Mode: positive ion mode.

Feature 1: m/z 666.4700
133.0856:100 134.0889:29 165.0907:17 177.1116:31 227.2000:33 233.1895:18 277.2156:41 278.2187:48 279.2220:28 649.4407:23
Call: Low-mass fragments fit 133.0856 C6H13O3+. Commonly read as 133.0856 (polyethylene glycol unit), though other structures fit. No formula scored well. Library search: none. Retention 725 s.

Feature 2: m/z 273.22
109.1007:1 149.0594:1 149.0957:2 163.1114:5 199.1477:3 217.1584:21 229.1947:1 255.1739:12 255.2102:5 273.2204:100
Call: Low-mass fragments fit 163.1114 C11H15O+, 149.0957 C10H13O+, 109.1007 C8H13+. No formula scored well. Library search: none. Retention 755 s.

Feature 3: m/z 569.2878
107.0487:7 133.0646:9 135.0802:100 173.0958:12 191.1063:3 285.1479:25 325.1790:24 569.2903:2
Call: Low-mass fragments fit 135.0802 C9H11O+, 107.0487 C7H7O+. No formula scored well. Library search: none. Retention 758 s.

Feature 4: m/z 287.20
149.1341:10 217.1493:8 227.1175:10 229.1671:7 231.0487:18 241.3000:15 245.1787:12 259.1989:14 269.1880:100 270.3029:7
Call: No formula scored well. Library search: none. Retention 777 s.

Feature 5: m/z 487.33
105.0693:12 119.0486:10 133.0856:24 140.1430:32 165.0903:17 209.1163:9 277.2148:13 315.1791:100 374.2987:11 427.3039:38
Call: Low-mass fragments fit 140.1430 C9H18N+, 133.0856 C6H13O3+, 105.0693 C8H9+. Commonly read as 133.0856 (polyethylene glycol unit), though other structures fit. No formula scored well. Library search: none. Retention 783 s.

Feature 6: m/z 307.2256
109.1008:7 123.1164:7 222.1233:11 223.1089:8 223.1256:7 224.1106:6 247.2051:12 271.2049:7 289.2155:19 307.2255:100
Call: Low-mass fragments fit 123.1164 C9H15+, 109.1008 C8H13+. No formula scored well. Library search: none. Retention 787 s.

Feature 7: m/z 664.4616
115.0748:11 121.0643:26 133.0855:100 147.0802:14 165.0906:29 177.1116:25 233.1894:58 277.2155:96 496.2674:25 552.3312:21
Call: Low-mass fragments fit 133.0855 C6H13O3+, 121.0643 C8H9O+, 115.0748 C6H11O2+. Commonly read as 133.0855 (polyethylene glycol unit), though other structures fit. No formula scored well. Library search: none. Retention 807 s.

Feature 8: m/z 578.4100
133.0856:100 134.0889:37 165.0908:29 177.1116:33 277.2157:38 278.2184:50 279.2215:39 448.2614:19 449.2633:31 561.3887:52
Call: Low-mass fragments fit 133.0856 C6H13O3+. Commonly read as 133.0856 (polyethylene glycol unit), though other structures fit. No formula scored well. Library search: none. Retention 811 s.

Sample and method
Sample origin: Homo sapiens
Acquired on: LTQ Orbitrap Velos
Time: 36 h
Treatment: mock infection
Material: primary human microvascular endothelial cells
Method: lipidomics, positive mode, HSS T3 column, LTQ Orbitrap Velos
Extract: MPLEx chloroform phase (lipids)
Title: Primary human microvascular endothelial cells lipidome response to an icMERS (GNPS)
